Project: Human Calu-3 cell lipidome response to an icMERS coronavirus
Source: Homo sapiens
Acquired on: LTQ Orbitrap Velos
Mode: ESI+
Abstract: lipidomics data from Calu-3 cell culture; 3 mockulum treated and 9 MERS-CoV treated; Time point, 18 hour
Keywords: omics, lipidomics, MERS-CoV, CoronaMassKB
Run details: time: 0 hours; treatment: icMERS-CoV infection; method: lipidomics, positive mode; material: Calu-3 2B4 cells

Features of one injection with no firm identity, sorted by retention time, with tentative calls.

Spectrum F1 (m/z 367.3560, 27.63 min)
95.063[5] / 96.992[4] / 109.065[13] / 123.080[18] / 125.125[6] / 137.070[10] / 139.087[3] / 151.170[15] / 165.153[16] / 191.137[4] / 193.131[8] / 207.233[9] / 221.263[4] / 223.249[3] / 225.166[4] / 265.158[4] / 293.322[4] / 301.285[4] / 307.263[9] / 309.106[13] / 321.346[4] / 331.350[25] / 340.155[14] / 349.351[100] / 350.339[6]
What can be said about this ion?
Ion formula probably C24H47O2+. Much of the strong signal is not assigned to this ion.

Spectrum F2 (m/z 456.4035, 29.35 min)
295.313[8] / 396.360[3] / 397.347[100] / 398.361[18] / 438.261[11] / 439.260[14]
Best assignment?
Ion formula probably C27H54NO4+. Much of the strong signal is not assigned to this ion.

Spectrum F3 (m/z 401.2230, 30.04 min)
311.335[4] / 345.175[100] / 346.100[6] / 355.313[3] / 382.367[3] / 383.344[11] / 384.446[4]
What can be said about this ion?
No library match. Formula candidates: C24H34O3P+, score 0.09.

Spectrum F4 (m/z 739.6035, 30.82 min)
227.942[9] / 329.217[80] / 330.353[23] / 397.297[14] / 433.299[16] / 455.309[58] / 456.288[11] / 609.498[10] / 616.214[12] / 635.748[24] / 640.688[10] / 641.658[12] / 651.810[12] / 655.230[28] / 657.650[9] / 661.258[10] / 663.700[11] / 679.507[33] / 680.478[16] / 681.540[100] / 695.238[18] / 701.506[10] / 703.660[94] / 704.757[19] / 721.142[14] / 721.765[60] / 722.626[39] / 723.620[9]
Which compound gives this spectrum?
Ion formula probably C42H84NaO8+. This ion alone may not settle the call. Much of the strong signal is not assigned to this ion.

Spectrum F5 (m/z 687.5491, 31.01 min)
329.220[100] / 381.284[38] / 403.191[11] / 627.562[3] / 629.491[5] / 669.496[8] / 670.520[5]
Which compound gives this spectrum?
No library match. Formula candidates: C38H75N2O8+, score 0.80.

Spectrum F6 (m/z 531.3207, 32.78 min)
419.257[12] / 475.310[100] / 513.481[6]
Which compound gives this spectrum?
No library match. Formula candidates: C33H43N2O4+, score 0.16.

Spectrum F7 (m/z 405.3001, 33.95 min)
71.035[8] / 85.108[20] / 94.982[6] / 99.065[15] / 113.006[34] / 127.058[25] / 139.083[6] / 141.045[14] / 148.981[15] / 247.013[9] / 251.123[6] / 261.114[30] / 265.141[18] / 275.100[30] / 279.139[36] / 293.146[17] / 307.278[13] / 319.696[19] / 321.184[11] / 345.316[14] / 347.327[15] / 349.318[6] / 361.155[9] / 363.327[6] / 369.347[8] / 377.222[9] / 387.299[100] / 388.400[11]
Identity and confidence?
Ion formula probably C25H41O4+. A better scan would help confirm this. Much of the strong signal is not assigned to this ion.

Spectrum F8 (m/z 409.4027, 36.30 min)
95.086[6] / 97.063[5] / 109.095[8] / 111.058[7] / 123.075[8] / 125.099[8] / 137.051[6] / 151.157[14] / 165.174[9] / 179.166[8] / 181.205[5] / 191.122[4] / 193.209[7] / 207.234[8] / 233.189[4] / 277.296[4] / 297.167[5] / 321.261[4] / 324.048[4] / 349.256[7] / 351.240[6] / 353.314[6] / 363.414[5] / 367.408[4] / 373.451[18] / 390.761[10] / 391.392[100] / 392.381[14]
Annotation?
Ion formula probably C27H53O2+. Confidence 0.65.

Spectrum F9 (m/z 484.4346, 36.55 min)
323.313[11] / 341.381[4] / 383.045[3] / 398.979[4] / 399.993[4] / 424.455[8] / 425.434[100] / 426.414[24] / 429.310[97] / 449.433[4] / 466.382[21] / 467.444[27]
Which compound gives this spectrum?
Ion formula probably C29H58NO4+.

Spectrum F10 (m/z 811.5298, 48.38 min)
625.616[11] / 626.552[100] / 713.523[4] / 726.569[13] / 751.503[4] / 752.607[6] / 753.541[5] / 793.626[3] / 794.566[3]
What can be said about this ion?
Ion formula probably C41H80O13P+. This ion alone may not settle the call.

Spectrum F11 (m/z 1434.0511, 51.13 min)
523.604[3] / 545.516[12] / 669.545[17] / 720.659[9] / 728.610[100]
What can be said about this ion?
Ion formula probably C76H152N2NaO16P2+. This ion alone may not settle the call. Much of the strong signal is not assigned to this ion.

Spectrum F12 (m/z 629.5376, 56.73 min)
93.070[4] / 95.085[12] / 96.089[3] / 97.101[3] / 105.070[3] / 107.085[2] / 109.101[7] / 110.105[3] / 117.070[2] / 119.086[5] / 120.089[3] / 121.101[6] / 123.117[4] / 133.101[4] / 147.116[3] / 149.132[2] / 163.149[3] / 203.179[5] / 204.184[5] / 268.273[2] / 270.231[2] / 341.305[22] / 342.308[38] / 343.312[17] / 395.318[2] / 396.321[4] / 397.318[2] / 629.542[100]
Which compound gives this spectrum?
Ion formula probably C41H71O4+. The selected precursor is its M+2 isotope peak. Confidence 0.62.

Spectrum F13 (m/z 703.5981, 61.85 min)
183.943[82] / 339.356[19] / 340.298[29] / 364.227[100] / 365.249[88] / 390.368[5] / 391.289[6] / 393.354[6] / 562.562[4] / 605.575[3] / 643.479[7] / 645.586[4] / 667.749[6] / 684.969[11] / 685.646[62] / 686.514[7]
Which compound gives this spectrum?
Ion formula probably C43H79N2O5+. This ion alone may not settle the call. Confidence 0.53.

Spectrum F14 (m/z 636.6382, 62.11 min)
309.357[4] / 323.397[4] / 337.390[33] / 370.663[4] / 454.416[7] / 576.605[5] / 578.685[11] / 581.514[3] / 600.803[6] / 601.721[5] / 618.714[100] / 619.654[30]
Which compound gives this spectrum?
Likely inorganic or metal-containing ion. Confidence 0.65.

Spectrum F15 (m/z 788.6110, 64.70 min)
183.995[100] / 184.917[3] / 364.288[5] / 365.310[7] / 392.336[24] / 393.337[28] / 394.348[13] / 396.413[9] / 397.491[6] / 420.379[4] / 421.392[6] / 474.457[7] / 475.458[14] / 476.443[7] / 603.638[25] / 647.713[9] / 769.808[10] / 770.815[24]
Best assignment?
Ion formula probably C44H87NO8P+. A better scan would help confirm this. Confidence 0.67.

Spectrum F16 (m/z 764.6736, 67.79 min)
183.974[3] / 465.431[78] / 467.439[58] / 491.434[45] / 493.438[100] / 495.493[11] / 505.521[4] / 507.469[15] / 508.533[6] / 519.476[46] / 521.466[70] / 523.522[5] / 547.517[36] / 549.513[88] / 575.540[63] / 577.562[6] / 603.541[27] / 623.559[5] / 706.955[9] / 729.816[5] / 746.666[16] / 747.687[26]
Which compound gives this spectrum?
Ion formula probably C47H90NO6+. Confidence 0.59.

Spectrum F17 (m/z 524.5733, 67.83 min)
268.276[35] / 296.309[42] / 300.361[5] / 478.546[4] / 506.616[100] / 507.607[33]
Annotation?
Likely inorganic or metal-containing ion. Confidence 0.80.

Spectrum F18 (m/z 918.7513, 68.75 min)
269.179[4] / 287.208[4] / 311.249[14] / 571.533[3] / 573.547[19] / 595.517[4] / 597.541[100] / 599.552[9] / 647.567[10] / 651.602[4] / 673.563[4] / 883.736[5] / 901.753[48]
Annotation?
Ion formula probably C59H100NO6+. Confidence 0.80.

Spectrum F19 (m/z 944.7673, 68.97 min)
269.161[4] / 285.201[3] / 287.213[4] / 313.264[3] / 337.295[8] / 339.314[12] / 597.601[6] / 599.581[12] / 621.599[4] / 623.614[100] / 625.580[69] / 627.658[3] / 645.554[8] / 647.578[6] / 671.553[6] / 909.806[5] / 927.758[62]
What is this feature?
Ion formula probably C61H102NO6+. Class: Glycerolipids. Confidence 0.81.
